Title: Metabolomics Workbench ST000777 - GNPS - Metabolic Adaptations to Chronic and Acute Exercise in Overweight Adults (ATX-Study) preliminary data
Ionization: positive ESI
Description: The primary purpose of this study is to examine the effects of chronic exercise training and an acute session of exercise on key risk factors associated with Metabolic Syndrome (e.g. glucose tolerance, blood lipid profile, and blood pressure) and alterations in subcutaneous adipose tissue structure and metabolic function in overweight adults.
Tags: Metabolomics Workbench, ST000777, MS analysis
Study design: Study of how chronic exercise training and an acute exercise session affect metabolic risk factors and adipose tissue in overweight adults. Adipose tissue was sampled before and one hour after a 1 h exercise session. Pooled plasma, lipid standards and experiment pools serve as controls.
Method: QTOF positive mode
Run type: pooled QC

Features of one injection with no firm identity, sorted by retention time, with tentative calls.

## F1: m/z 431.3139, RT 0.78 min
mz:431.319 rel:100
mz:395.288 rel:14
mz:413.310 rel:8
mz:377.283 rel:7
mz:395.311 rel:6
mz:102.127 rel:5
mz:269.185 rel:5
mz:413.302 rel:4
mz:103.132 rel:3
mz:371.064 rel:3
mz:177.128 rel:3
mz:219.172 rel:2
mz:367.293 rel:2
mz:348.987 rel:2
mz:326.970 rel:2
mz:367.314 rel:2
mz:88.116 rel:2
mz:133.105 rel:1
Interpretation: Ion formula probably C27H43O4+. A better scan would help confirm this.

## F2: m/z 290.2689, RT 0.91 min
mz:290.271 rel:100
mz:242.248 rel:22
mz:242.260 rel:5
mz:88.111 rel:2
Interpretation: Ion formula probably C16H36NO3+. Confidence 0.83.
Fragment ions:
- 290.271 precursor
- 242.248 C15H32NO+

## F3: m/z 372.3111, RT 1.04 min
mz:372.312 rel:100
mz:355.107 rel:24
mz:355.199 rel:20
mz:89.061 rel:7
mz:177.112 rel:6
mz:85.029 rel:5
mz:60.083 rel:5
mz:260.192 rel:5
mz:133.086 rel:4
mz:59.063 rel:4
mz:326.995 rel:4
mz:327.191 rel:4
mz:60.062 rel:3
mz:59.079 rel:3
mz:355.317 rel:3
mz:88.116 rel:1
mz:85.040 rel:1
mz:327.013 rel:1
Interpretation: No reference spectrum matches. Formula: undetermined. Fragments with one fitting formula: 89.061 C4H9O2+, 85.040 C3H5N2O+, 85.029 C4H5O2+. Commonly read as 89.061 (polyethylene glycol unit), though other structures fit.

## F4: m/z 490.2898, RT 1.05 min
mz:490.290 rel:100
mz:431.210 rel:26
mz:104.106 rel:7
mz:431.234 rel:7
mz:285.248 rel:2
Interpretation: Composition C22H46NNaO7P+; not identified further.

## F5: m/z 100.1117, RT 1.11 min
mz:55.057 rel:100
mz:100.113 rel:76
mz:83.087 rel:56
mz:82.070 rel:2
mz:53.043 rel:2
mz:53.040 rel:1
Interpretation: Composition C6H14N+; not identified further. A better scan would help confirm this.

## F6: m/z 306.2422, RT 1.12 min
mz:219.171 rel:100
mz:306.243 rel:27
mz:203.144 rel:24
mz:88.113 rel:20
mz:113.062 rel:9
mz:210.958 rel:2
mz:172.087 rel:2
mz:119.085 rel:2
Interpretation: Ion formula probably C19H32NO2+. The call may need more than this one scan. Much of the strong signal is not assigned to this ion.

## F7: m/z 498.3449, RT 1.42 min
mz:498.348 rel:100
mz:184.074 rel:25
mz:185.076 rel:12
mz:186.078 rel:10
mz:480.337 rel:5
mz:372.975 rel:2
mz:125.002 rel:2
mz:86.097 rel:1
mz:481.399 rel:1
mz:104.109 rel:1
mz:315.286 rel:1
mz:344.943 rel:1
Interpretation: Ion formula probably C24H51NO7P+. The selected precursor is its M+2 isotope peak.

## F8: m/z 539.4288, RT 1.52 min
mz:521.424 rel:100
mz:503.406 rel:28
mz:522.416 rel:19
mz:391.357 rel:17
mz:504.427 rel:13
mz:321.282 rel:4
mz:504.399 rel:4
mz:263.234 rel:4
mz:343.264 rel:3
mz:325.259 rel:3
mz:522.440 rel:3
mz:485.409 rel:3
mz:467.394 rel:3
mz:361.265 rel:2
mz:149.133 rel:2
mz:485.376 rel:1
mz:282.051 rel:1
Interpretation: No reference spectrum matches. Candidate ion formulas, none certain: C32H59O6+ (score 0.13, explains 33%).

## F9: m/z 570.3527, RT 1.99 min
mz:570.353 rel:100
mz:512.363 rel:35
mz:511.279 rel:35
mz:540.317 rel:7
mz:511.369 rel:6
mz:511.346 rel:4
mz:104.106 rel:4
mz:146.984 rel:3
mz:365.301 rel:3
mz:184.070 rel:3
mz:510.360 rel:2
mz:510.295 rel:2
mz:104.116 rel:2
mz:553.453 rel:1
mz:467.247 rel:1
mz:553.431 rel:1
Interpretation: A weak lead: LPC 20:2, C28H54NO7P, [M+Na]+. Confidence 0.53.
Fragment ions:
- 570.353 precursor
- 511.346 C28H50NO5P+•
- 511.279 C25H45NaO7P+
- 510.295 C25H46NNaO6P+
- 146.984 C4H4O4P+
- 104.106 C5H14NO+

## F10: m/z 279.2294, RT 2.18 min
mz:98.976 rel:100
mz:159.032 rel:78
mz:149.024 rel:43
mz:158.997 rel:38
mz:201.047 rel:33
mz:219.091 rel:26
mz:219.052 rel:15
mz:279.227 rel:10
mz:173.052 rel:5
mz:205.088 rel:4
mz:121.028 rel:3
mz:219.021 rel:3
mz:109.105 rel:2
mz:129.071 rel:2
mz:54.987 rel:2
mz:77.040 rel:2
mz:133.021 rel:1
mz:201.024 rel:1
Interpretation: Ion formula probably C16H32NaO2+. Another ion of the same compound would help confirm this. Much of the strong signal is not assigned to this ion.

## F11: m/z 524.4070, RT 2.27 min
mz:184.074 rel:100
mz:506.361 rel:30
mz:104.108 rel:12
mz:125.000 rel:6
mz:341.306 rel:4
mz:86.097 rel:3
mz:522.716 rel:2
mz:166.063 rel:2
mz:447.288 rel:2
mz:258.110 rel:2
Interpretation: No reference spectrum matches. Candidate ion formulas, none certain: C27H59NO6P+ (score 0.74, explains 73%). If right, neutral C27H58NO6P, [M+H]+. Under C27H59NO6P+: fragments: 184.074 C5H15NO4P+, 125.000 C2H6O4P+, 104.108 C5H14NO+.

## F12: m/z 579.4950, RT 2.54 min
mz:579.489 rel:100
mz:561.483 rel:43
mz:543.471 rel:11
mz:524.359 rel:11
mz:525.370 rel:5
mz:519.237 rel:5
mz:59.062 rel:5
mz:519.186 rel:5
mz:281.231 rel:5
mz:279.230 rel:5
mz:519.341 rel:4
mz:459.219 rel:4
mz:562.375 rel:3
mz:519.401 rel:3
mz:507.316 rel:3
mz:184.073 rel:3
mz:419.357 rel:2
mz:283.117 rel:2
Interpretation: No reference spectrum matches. Candidate ion formulas, none certain: C31H67N2O7+ (score 0.11, explains 24%).

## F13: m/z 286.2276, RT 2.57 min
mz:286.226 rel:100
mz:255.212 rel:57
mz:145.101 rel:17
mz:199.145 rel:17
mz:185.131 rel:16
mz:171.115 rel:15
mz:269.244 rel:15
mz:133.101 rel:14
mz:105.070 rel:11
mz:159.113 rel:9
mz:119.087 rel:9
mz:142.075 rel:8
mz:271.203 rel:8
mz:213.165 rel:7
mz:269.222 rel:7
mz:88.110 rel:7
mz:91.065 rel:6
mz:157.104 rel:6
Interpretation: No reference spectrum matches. Formula: undetermined. Fragments with one fitting formula: 145.101 C11H13+, 133.101 C10H13+, 105.070 C8H9+.

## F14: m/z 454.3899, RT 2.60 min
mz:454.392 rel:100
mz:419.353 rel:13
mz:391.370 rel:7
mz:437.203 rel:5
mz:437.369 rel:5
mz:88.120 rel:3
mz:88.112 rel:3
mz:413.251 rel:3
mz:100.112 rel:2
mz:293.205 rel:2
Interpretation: Ion formula probably C27H52NO4+.

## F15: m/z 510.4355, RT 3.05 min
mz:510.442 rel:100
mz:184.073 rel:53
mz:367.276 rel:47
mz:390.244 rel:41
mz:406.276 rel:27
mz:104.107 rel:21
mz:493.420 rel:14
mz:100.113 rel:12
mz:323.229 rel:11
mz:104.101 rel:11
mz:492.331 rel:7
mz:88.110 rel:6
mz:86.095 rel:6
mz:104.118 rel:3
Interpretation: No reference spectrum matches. Formula: undetermined. Fragments with one fitting formula: 104.107 C5H14NO+, 100.113 C6H14N+. Commonly read as 104.107 (choline), though other structures fit.
